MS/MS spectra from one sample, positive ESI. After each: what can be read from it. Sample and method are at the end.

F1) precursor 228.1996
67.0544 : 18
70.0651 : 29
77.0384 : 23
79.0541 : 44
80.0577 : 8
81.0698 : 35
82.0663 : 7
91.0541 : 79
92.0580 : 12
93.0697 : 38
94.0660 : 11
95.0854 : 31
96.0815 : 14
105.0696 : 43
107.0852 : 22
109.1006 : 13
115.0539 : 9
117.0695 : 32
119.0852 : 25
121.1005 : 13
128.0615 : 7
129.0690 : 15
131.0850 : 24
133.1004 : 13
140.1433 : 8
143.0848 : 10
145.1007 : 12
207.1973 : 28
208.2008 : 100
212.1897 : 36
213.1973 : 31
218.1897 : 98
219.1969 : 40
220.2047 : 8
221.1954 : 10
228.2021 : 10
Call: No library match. No formula scored well. RT = 401 s

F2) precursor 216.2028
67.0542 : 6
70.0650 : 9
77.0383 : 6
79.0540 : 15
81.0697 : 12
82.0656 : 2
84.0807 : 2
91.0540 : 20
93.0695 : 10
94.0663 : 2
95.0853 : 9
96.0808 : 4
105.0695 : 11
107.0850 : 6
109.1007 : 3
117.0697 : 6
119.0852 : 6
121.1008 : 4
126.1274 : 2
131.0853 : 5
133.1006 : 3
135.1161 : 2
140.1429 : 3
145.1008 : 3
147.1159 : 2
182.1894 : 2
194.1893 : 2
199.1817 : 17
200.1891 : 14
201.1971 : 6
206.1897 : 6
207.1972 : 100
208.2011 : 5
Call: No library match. No formula scored well. RT = 402 s

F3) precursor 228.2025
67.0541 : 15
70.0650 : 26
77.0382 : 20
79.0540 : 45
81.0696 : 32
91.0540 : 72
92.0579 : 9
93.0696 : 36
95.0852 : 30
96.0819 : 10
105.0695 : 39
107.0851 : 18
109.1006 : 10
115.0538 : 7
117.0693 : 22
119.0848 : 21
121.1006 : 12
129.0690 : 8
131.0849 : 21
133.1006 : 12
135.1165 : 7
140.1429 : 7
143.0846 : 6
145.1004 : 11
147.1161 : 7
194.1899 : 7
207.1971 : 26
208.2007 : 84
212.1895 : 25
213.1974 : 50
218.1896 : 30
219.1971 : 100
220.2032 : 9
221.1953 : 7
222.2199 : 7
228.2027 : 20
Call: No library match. No formula scored well. RT = 402 s

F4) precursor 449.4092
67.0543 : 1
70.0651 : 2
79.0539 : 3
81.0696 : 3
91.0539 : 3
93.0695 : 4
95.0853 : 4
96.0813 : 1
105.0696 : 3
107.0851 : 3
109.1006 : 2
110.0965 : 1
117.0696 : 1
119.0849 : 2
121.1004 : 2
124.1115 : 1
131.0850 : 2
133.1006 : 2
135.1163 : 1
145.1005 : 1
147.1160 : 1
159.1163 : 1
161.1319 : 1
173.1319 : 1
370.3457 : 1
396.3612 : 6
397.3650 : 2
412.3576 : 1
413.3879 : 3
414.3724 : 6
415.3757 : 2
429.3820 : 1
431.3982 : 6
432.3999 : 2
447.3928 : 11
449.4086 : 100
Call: Tentative composition C28H53N2O2+. RT = 402 s

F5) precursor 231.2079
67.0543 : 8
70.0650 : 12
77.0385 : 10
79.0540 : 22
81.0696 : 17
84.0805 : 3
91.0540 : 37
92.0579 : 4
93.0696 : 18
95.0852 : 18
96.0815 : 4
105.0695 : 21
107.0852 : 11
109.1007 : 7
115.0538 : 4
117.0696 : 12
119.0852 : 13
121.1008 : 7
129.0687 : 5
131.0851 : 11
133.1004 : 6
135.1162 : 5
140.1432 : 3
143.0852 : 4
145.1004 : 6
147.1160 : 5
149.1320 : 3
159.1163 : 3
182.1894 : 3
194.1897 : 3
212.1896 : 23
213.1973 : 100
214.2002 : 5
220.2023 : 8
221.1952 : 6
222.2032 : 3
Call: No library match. Tentative formulas, best first: C12H27N2O2+ (86% of fragment height). If right, neutral C12H26N2O2, [M+H]+. Mass differences fit H2O to 213.1973. Low-mass fragments fit 109.1007 C8H13+, 95.0852 C7H11+, 81.0696 C6H9+, 70.0650 C4H8N+, 67.0543 C5H7+. RT = 403 s

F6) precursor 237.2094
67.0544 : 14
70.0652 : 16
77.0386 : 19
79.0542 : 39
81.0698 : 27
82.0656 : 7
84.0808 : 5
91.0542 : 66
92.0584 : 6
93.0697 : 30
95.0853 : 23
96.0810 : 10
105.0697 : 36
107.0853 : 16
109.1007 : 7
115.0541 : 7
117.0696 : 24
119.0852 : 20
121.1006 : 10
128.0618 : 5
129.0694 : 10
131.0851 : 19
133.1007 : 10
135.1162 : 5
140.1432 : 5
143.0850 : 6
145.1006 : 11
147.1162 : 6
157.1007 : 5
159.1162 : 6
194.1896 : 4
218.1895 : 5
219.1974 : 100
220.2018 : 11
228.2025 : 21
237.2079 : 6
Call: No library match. No formula scored well. Low-mass fragments fit 96.0810 C6H10N+, 82.0656 C5H8N+, 70.0652 C4H8N+. RT = 403 s

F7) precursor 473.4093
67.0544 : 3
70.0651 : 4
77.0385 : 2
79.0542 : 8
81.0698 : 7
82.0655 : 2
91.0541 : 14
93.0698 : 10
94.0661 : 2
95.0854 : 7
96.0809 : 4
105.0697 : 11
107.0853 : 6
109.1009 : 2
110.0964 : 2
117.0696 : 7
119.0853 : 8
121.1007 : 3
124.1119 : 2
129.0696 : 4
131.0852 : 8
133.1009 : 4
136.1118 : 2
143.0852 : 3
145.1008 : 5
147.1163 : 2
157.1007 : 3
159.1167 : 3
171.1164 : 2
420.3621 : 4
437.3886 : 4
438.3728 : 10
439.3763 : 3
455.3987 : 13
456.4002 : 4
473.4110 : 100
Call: Tentatively Leucettamol A, CC(N)C(O)CC=CCC=CCC=CCC=CCC=CCC=CCCCCCCC(O)C(C)N or a related isomer (C30H52N2O2, [M+H]+). RT = 405 s.
Possible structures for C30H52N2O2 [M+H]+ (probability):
Leucettamol A, CC(N)C(O)CC=CCC=CCC=CCC=CCC=CCC=CCCCCCCC(O)C(C)N 0.57
not listed 0.43

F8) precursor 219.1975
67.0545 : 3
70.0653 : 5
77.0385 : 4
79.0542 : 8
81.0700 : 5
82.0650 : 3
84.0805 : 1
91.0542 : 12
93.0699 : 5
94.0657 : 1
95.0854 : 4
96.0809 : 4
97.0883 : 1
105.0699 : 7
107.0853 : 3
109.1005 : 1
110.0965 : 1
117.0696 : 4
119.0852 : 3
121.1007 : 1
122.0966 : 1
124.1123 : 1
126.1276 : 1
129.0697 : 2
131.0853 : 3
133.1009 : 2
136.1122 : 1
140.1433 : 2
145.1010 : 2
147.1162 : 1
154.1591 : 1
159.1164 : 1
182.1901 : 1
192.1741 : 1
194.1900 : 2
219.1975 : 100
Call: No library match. No formula scored well. Low-mass fragments fit 154.1591 C10H20N+, 140.1433 C9H18N+. RT = 405 s

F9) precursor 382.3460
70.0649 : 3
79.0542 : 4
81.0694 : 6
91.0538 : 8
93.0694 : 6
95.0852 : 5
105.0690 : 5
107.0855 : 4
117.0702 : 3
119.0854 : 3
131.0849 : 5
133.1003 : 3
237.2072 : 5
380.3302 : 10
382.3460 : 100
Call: Tentative composition C27H44N+. RT = 412 s.
Possible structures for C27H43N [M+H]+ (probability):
CC1CCC2C(C)C3CCC4=C5CCC6CCCCC6(C)C5CC4C3CN2C1 (in silico) 0.11
not listed 0.89

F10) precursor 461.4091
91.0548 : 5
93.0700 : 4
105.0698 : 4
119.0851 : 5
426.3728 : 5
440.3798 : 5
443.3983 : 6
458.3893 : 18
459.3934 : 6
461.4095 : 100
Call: Tentative composition C29H53N2O2+. RT = 416 s

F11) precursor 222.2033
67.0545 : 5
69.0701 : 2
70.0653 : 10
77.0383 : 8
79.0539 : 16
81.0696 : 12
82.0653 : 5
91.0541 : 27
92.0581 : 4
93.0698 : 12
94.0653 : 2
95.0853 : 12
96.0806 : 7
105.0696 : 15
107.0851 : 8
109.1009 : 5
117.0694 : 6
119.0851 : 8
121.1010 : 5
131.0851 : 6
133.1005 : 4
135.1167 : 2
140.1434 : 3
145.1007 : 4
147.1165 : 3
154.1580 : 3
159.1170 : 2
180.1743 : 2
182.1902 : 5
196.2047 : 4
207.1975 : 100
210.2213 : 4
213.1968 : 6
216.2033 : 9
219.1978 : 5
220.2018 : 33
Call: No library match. No formula scored well. RT = 417 s

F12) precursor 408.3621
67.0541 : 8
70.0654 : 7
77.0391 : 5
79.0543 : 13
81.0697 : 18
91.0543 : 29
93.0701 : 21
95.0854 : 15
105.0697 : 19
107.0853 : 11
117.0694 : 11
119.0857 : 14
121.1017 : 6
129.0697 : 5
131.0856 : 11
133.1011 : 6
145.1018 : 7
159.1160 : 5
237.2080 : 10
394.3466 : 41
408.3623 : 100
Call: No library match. Tentative formulas, best first: C29H46N+ (95% of fragment height). Low-mass fragments fit 105.0697 C8H9+, 95.0854 C7H11+, 93.0701 C7H9+, 91.0543 C7H7+, 81.0697 C6H9+. RT = 419 s

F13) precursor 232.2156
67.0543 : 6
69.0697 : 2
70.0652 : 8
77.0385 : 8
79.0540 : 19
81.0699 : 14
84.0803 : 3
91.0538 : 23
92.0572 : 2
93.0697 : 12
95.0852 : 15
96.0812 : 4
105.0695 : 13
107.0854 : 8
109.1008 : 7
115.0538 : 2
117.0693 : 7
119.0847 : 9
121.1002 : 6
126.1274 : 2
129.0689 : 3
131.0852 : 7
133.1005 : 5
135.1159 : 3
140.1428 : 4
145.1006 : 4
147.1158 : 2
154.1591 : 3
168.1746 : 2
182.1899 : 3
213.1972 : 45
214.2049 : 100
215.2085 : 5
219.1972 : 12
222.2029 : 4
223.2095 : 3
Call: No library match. No formula scored well. Mass differences fit H2O to 214.2049. RT = 426 s

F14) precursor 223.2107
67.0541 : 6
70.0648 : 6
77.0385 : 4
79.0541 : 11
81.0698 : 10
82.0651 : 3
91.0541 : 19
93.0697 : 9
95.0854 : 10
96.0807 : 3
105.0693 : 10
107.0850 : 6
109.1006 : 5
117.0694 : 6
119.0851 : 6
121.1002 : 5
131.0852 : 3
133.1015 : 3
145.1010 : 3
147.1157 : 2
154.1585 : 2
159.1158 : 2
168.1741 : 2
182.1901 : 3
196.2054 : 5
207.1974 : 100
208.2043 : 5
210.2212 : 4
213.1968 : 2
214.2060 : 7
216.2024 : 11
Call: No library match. No formula scored well. RT = 426 s

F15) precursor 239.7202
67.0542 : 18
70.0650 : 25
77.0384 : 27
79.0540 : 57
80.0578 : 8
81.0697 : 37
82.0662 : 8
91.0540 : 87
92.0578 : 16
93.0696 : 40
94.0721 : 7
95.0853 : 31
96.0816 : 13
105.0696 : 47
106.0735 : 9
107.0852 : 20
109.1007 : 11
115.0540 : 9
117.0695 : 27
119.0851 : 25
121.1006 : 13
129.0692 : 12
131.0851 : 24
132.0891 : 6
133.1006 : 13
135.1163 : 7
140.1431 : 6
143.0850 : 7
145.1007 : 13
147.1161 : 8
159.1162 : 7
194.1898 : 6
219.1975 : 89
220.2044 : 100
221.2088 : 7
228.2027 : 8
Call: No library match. No formula scored well. RT = 430 s

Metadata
Organism: Leucetta (sponge)
Preparation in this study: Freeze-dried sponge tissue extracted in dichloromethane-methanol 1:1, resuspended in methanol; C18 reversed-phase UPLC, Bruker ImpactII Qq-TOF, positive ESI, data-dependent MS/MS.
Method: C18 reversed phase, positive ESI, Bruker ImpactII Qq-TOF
Extract: dichloromethane-methanol (1:1)
Material: frozen sponge tissue
Setting: Solomon Islands
Project: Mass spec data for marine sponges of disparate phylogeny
Keywords: Marine sponge, Natural products
MassIVE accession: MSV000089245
